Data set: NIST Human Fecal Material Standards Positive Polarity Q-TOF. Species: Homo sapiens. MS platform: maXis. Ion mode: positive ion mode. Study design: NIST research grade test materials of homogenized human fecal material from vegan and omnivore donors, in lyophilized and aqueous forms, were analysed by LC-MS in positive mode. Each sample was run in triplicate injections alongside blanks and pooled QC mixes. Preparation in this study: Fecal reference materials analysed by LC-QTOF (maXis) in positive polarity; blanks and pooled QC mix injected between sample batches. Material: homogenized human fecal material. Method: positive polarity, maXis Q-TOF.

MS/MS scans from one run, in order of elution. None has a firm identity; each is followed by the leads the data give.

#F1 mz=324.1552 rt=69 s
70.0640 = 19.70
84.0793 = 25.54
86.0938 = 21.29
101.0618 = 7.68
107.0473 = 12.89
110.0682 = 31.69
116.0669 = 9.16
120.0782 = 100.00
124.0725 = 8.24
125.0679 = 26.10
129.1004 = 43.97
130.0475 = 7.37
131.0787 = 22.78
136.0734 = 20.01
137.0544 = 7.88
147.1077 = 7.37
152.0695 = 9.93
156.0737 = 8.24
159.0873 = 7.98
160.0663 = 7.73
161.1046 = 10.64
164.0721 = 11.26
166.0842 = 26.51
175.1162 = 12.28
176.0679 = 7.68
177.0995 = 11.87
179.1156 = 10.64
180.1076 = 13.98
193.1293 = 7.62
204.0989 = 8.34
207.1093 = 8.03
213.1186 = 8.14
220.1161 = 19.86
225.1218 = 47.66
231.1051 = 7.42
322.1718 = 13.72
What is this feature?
Ion C15H22N3O5+, likely [M+H]+ of C15H21N3O5; structure open. This scan alone may not settle the call.
Ranked candidates for C15H21N3O5 [M+H]+: 0.06 Ser-Phe-Ala, CC(NC(=O)C(Cc1ccccc1)NC(=O)C(N)CO)C(=O)O; 0.05 Ser-Ala-Phe, CC(NC(=O)C(N)CO)C(=O)NC(Cc1ccccc1)C(=O)O; 0.89 none of these
Fragment ions: 225.1218 C11H17N2O3+ loss of C4H5NO2; 220.1161 C9H18NO5+; 207.1093 C11H15N2O2+; 204.0989 C12H14NO2+; 179.1156 C10H15N2O+; 177.0995 C10H13N2O+; 176.0679 C10H10NO2+; 166.0842 C9H12NO2+; 161.1046 C10H13N2+; 156.0737 C6H10N3O2+; 152.0695 C8H10NO2+; 137.0544 C3H9N2O4+; 136.0734 C8H10NO+; 131.0787 C5H11N2O2+; 130.0475 C5H8NO3+; 129.1004 C6H13N2O+; 107.0473 C7H7O+; 84.0793 C5H10N+; 70.0640 C4H8N+

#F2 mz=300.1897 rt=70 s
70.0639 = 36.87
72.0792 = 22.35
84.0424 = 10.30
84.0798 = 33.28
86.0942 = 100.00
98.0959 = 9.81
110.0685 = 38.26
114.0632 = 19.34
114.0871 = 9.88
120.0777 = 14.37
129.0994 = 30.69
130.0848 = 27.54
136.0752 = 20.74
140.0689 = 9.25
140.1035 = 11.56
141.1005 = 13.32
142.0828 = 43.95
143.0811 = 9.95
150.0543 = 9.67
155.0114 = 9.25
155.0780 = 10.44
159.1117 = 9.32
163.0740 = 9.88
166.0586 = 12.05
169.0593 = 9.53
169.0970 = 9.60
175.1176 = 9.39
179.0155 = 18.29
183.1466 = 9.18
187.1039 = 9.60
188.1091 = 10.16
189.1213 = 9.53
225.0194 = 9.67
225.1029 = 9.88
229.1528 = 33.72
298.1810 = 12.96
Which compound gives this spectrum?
Small ions: 98.0959 C6H12N+, 86.0942 C5H12N+, 84.0798 C5H10N+, 72.0792 C4H10N+, 70.0639 C4H8N+.

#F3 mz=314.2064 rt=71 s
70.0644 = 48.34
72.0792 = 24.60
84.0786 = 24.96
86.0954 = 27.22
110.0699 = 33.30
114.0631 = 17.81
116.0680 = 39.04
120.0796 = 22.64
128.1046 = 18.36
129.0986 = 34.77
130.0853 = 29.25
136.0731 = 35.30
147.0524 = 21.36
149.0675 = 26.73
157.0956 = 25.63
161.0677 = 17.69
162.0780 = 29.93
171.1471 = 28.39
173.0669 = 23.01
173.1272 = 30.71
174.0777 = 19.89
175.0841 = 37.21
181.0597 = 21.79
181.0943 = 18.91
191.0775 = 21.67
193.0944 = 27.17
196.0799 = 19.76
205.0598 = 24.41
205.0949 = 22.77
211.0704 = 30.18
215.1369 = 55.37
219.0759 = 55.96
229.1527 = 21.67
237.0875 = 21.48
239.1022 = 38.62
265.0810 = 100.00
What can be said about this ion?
Tentative composition C15H28N3O4+. This scan alone may not settle the call.
Fragment ions: 229.1527 C11H21N2O3+ loss of C4H7NO; 215.1369 C10H19N2O3+ loss of C5H9NO; 181.0943 C9H13N2O2+; 173.1272 C8H17N2O2+; 171.1471 C9H19N2O+; 157.0956 C7H13N2O2+; 147.0524 C8H7N2O+; 136.0731 C8H10NO+; 130.0853 C6H12NO2+; 128.1046 C7H14NO+; 116.0680 C5H10NO2+; 110.0699 C5H8N3+; 86.0954 C5H12N+; 84.0786 C5H10N+; 72.0792 C4H10N+; 70.0644 C4H8N+

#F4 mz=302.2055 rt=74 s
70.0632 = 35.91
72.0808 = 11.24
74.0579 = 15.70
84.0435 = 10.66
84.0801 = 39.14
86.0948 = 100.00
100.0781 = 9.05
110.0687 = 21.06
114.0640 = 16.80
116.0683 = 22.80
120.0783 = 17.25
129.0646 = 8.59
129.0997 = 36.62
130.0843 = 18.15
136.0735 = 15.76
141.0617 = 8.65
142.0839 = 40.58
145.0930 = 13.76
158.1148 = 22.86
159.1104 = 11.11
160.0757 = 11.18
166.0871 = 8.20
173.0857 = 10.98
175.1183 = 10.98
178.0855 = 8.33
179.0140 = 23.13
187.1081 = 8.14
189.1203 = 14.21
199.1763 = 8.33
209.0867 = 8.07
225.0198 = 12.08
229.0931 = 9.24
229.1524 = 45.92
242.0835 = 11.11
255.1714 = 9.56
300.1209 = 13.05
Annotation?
Small ions: 116.0683 C5H10NO2+, 114.0640 C4H8N3O+, 86.0948 C5H12N+, 84.0801 C5H10N+, 74.0579 C3H8NO+, 72.0808 C4H10N+, 70.0632 C4H8N+. Candidate ion formulas, none certain: C14H28N3O4+ (score 0.29, explains 84%).

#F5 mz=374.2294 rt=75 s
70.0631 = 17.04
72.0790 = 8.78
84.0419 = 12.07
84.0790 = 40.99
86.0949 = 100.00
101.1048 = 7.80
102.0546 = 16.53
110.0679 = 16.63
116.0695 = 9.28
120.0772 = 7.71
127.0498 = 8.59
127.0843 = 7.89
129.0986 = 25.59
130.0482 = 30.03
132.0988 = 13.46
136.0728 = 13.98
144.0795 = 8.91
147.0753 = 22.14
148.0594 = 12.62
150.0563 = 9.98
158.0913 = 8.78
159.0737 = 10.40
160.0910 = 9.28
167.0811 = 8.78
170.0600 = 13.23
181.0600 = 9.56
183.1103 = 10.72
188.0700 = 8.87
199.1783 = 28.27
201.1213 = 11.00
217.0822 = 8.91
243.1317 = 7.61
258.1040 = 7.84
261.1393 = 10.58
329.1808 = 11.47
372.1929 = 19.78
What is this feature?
Ion C17H32N3O6+, likely [M+H]+ of C17H31N3O6; structure open. This scan alone may not settle the call.
Ranked candidates for C17H31N3O6 [M+H]+: 0.19 Leu-Leu-Glu, CC(C)CC(N)C(=O)NC(CC(C)C)C(=O)NC(CCC(=O)O)C(=O)O; 0.09 Ile-Ile-Glu, CCC(C)C(N)C(=O)NC(C(=O)NC(CCC(=O)O)C(=O)O)C(C)CC; 0.06 Leu-Glu-Ile, CCC(C)C(NC(=O)C(CCC(=O)O)NC(=O)C(N)CC(C)C)C(=O)O; 0.06 Leu-Ile-Glu, CCC(C)C(NC(=O)C(N)CC(C)C)C(=O)NC(CCC(=O)O)C(=O)O; 0.05 Ile-Leu-Glu, CCC(C)C(N)C(=O)NC(CC(C)C)C(=O)NC(CCC(=O)O)C(=O)O; 0.55 none of these
Fragment ions: 258.1040 C10H16N3O5+; 243.1317 C11H19N2O4+; 201.1213 C9H17N2O3+; 199.1783 C11H23N2O+; 188.0700 C11H10NO2+; 183.1103 C9H15N2O2+; 181.0600 C8H9N2O3+; 170.0600 C11H8NO+; 167.0811 C8H11N2O2+; 159.0737 C6H11N2O3+; 158.0913 C6H12N3O2+; 148.0594 C5H10NO4+; 147.0753 C5H11N2O3+; 144.0795 C10H10N+; 136.0728 C8H10NO+; 130.0482 C5H8NO3+; 127.0843 C6H11N2O+; 127.0498 C5H7N2O2+; 116.0695 C5H10NO2+; 102.0546 C4H8NO2+; 101.1048 C5H13N2+; 86.0949 C5H12N+; 84.0790 C5H10N+; 72.0790 C4H10N+; 70.0631 C4H8N+

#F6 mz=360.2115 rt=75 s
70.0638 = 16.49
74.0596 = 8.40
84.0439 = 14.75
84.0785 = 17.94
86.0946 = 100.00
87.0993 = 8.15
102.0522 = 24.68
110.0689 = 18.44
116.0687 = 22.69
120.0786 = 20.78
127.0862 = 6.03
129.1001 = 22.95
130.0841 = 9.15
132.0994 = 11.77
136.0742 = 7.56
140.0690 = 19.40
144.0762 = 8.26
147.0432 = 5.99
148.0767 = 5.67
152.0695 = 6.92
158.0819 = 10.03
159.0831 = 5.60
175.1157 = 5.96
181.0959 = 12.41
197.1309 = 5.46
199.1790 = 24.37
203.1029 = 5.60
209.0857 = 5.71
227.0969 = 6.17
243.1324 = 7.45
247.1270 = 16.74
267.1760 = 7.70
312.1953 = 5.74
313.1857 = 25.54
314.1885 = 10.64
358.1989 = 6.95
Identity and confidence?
Tentative composition C16H30N3O6+. This scan alone may not settle the call.
Ranked candidates for C16H29N3O6 [M+H]+: 0.08 Leu-Asp-Leu, CC(C)CC(N)C(=O)NC(CC(=O)O)C(=O)NC(CC(C)C)C(=O)O; 0.05 Ile-Leu-Asp, CCC(C)C(N)C(=O)NC(CC(C)C)C(=O)NC(CC(=O)O)C(=O)O; 0.05 Ile-Asp-Leu, CCC(C)C(N)C(=O)NC(CC(=O)O)C(=O)NC(CC(C)C)C(=O)O; 0.04 Leu-Leu-Asp, CC(C)CC(N)C(=O)NC(CC(C)C)C(=O)NC(CC(=O)O)C(=O)O; 0.04 Ile-Asp-Ile, CCC(C)C(N)C(=O)NC(CC(=O)O)C(=O)NC(C(=O)O)C(C)CC; 0.74 none of these
Fragment ions: 267.1760 C12H27O6+ loss of C4H3N3; 247.1270 C10H19N2O5+; 243.1324 C11H19N2O4+; 203.1029 C13H15O2+; 199.1790 C11H23N2O+; 197.1309 C15H17+; 181.0959 C9H13N2O2+; 152.0695 C8H10NO2+; 147.0432 C9H7O2+; 144.0762 C5H10N3O2+; 140.0690 C7H10NO2+; 136.0742 C8H10NO+; 132.0994 C6H14NO2+; 130.0841 C6H12NO2+; 129.1001 C6H13N2O+; 127.0862 C6H11N2O+; 116.0687 C5H10NO2+; 110.0689 C5H8N3+; 86.0946 C5H12N+; 84.0785 C5H10N+; 84.0439 C4H6NO+; 74.0596 C3H8NO+; 70.0638 C4H8N+

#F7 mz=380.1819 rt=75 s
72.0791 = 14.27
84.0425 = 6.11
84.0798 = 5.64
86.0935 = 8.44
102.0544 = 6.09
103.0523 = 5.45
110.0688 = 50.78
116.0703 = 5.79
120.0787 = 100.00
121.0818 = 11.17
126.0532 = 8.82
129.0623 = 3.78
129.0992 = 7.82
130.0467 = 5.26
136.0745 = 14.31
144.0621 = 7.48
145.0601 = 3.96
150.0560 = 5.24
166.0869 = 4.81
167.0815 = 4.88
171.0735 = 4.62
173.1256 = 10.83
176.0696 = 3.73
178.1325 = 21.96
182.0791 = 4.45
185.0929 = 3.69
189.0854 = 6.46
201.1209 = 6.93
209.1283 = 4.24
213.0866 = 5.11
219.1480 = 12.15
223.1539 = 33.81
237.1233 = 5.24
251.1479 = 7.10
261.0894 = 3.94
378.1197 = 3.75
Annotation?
Ion C18H26N3O6+, likely [M+H]+ of C18H25N3O6; structure open.
Ranked candidates for C18H25N3O6 [M+H]+: 0.14 Val-Phe-Asp, CC(C)C(N)C(=O)NC(Cc1ccccc1)C(=O)NC(CC(=O)O)C(=O)O; 0.86 none of these
Fragment ions: 219.1480 C13H19N2O+; 213.0866 C9H13N2O4+; 209.1283 C11H17N2O2+; 201.1209 C9H17N2O3+; 189.0854 C7H13N2O4+; 182.0791 C9H12NO3+; 178.1325 C10H16N3+; 173.1256 C8H17N2O2+; 171.0735 C7H11N2O3+; 167.0815 C8H11N2O2+; 136.0745 C8H10NO+; 126.0532 C6H8NO2+; 116.0703 C5H10NO2+; 110.0688 C5H8N3+; 103.0523 C8H7+; 102.0544 C4H8NO2+; 84.0798 C5H10N+; 84.0425 C4H6NO+; 72.0791 C4H10N+

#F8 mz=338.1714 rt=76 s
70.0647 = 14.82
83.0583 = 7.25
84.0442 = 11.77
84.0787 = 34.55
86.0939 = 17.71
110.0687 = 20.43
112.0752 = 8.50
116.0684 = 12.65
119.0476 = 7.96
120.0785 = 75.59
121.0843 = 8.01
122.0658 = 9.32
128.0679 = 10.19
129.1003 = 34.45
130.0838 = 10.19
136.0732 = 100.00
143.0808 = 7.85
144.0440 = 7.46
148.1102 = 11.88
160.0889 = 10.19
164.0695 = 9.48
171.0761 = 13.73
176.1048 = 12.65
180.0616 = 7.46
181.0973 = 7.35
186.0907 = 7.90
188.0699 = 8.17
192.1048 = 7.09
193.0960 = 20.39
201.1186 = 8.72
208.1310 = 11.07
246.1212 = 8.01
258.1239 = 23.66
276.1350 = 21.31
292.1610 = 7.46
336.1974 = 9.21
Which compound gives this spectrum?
Ion C16H24N3O5+, likely [M+H]+ of C16H23N3O5; structure open. This scan alone may not settle the call.
Fragment ions: 292.1610 C15H22N3O3+ loss of CH2O2; 246.1212 C13H16N3O2+ loss of C3H8O3; 208.1310 C12H18NO2+; 193.0960 C10H13N2O2+; 188.0699 C11H10NO2+; 186.0907 C12H12NO+; 181.0973 C9H13N2O2+; 180.0616 C4H10N3O5+; 176.1048 C11H14NO+; 171.0761 C7H11N2O3+; 164.0695 C9H10NO2+; 148.1102 C10H14N+; 144.0440 C9H6NO+; 143.0808 C6H11N2O2+; 136.0732 C8H10NO+; 130.0838 C6H12NO2+; 129.1003 C6H13N2O+; 128.0679 C6H10NO2+; 119.0476 C8H7O+; 116.0684 C5H10NO2+; 112.0752 C6H10NO+; 110.0687 C5H8N3+; 84.0787 C5H10N+; 84.0442 C4H6NO+; 83.0583 C4H7N2+; 70.0647 C4H8N+
